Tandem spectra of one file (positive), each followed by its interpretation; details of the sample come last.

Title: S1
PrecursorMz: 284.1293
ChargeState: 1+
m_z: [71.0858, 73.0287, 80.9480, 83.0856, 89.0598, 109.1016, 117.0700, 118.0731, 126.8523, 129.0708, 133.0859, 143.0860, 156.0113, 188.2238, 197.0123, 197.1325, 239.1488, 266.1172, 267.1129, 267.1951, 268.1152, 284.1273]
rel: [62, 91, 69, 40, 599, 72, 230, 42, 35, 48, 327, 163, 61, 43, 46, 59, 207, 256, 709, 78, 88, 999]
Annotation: Precursor loses H2O to 266.1172. Fragments with one fitting formula: 143.0860 C11H11+, 129.0708 C10H9+, 117.0700 C9H9+, 109.1016 C8H13+, 89.0598 C4H9O2+, 83.0856 C6H11+, 73.0287 C3H5O2+, 71.0858 C5H11+. Commonly read as 89.0598 (polyethylene glycol unit), though other structures fit. Eluted at 3.5 min.

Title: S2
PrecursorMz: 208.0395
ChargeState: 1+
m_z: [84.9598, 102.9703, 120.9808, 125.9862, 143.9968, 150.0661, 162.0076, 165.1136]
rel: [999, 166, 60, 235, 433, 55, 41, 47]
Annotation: Reads as calcium adduct ion (CaC7H10N3O2+). Estimated probability 0.80. Eluted at 3.4 min.

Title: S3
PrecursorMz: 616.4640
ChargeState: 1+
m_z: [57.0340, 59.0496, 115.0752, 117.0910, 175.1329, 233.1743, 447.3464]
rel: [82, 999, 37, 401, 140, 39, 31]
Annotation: Likely PPG (10), CC(O)COC(C)COC(C)COC(C)COC(C)COC(C)COC(C)COC(C)COC(C)COC(C)CO (C30H62O11, [M+NH4]+). Estimated probability 0.81. Eluted at 3.5 min.
Chance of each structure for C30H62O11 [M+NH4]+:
- PPG (10), CC(O)COC(C)COC(C)COC(C)COC(C)COC(C)COC(C)COC(C)COC(C)COC(C)CO: 81%
- CC(O)COC(C)COC(C)COC(C)COC(C)COCC(C)OCC(C)OCC(C)OCC(C)OCC(C)O: 6%
- something else: 13%
Peaks:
- 175.1329 = C9H19O3+
- 117.0910 = C6H13O2+
- 59.0496 = C3H7O+
- 57.0340 = C3H5O+

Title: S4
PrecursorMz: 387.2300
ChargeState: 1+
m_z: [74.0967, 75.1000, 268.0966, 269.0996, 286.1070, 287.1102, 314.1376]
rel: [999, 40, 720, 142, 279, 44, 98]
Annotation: C22H31N2O4+; most likely C22H30N2O4 as [M+H]+. No structure assigned. Estimated probability 0.90. Eluted at 3.6 min.
Peaks:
- 314.1376 = C18H20NO4+ (C4H11N lost)
- 286.1070 = C16H16NO4+
- 74.0967 = C4H12N+

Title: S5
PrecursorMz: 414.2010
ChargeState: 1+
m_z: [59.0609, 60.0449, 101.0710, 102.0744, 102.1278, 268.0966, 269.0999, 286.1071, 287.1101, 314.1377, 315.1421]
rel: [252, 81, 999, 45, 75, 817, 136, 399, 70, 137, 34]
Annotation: Fragments with one fitting formula: 102.1278 C6H16N+, 101.0710 C4H9N2O+, 60.0449 C2H6NO+, 59.0609 C2H7N2+. Eluted at 3.6 min.

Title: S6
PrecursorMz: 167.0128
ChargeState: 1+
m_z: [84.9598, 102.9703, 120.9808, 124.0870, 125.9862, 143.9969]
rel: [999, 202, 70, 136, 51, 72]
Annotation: Reads as inorganic or metal-containing ion. Estimated probability 0.80. Eluted at 3.7 min.

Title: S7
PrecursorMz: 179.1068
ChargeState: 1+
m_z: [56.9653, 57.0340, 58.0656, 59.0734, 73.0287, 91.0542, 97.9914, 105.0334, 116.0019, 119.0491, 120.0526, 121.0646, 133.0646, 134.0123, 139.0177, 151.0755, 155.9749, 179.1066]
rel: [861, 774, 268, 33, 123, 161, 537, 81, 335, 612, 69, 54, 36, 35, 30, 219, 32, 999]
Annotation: C11H15O2+; most likely C11H14O2 as [M+H]+. No structure assigned. Eluted at 3.5 min.

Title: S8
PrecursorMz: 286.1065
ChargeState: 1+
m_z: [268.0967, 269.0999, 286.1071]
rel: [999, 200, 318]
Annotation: Likely Coumarin 343, O=C(O)c1cc2cc3c4c(c2oc1=O)CCCN4CCC3 (C16H15NO4, [M+H]+). Class: Coumarins and derivatives. Estimated probability 0.82. Eluted at 3.6 min.
Chance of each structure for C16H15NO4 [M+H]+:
- Coumarin 343, O=C(O)c1cc2cc3c4c(c2oc1=O)CCCN4CCC3: 82%
- something else: 18%
Peaks:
- 286.1071 = C16H16NO4+ precursor
- 268.0967 = C16H14NO3+ (H2O lost)

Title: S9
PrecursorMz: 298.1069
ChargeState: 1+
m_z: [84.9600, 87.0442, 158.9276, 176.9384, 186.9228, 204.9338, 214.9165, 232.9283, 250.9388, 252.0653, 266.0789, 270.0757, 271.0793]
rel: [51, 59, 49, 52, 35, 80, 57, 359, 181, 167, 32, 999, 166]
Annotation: C17H16NO4+; most likely C17H15NO4 as [M+H]+. No structure assigned. Estimated probability 0.75. Eluted at 3.4 min.
Peaks:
- 270.0757 = C15H12NO4+ (C2H4 lost)
- 252.0653 = C15H10NO3+ (C2H6O lost)
- 87.0442 = C4H7O2+

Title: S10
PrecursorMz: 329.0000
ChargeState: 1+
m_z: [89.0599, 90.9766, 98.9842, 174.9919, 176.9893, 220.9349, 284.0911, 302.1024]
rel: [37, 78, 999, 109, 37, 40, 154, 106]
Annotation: C10H14KN2O4S2+; most likely C10H14N2O4S2 as [M+K]+. No structure assigned. This scan alone may not settle the call. Estimated probability 0.83. Eluted at 3.5 min.
Peaks:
- 220.9349 = C4H6KO4S2+
- 174.9919 = C6H4KN2O2+
- 98.9842 = C2H4KO2+

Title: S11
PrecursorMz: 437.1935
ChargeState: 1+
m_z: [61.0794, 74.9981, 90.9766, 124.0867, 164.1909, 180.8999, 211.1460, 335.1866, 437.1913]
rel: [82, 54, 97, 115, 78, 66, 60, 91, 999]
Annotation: Ion formula probably C24H30NaO6+. This scan alone may not settle the call. Eluted at 3.7 min.

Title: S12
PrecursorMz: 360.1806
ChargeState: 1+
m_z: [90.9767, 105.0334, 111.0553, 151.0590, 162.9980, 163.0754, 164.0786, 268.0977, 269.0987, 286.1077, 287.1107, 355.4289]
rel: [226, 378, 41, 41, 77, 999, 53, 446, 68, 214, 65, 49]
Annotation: Ion formula C20H26NO5+; adduct and structure open. This scan alone may not settle the call. Estimated probability 0.91. Eluted at 3.7 min.
Peaks:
- 286.1077 = C16H16NO4+ (C4H10O lost)
- 163.0754 = C10H11O2+
- 151.0590 = C5H11O5+
- 105.0334 = C7H5O+

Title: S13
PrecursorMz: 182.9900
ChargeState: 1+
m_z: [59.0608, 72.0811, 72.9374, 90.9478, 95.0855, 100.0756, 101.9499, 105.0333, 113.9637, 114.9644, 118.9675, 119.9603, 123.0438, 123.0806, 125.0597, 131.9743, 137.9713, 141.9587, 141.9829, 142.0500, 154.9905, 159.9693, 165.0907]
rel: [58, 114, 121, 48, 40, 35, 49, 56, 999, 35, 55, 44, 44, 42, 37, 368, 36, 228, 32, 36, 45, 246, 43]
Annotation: Reads as inorganic or metal-containing ion. This scan alone may not settle the call. Estimated probability 0.78. Eluted at 3.5 min.

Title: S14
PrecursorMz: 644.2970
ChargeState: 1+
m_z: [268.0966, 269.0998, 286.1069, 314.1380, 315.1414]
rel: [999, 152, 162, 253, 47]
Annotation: [2M+NH4]+ of C18H19NO4; best candidate, uncertain: Coumarin 314, CCOC(=O)c1cc2cc3c4c(c2oc1=O)CCCN4CCC3. Another ion of the same compound would help confirm this. Estimated probability 0.69. Eluted at 3.6 min.
Peaks:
- 314.1380 = C18H20NO4+
- 286.1069 = C16H16NO4+
- 268.0966 = C16H14NO3+

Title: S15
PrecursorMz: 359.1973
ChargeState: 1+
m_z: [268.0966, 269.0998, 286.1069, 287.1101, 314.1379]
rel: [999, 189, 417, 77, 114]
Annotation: Ion formula probably C20H27N2O4+. Some main peaks are unassigned, so the spectrum may be mixed. Eluted at 3.6 min.

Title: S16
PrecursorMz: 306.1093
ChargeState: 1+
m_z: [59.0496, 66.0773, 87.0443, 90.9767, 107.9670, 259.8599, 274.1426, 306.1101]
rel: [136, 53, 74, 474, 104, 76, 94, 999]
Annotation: Fragments with one fitting formula: 59.0496 C3H7O+. Tentative formulas, best first: C15H17FN3OS+ (score 0.86, explains 56%). Top candidate: [M+H]+ of C15H16FN3OS. Eluted at 3.5 min.

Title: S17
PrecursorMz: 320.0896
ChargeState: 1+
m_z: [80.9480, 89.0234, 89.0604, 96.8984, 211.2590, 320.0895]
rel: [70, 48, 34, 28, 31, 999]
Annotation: Ion formula probably C17H15NNaO4+. Another ion of the same compound would help confirm this. Eluted at 3.4 min.

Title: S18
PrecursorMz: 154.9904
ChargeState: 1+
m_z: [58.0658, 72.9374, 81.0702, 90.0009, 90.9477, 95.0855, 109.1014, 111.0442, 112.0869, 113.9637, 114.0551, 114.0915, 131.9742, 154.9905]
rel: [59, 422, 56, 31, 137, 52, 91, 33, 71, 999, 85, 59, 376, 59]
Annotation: Reads as iron adduct ion (FeC4H7N2O+). Estimated probability 0.96. Eluted at 3.4 min.

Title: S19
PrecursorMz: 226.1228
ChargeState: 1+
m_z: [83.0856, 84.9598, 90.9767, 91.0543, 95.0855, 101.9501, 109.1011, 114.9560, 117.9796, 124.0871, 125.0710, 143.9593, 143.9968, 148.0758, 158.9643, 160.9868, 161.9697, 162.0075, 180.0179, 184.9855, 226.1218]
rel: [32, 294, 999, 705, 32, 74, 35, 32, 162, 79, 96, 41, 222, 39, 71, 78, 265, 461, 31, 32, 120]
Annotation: Ion formula probably C15H16NO+. Some main peaks are unassigned, so the spectrum may be mixed. Eluted at 3.4 min.

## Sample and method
Organism: Homo sapiens
Mass spectrometer: Q Exactive
Run details: run type: standard; method: C18 reverse phase, positive ESI, Q Exactive; extract: ethanol-water (9:1)
Keywords: SEED, untargeted metabolomics, fecal
MassIVE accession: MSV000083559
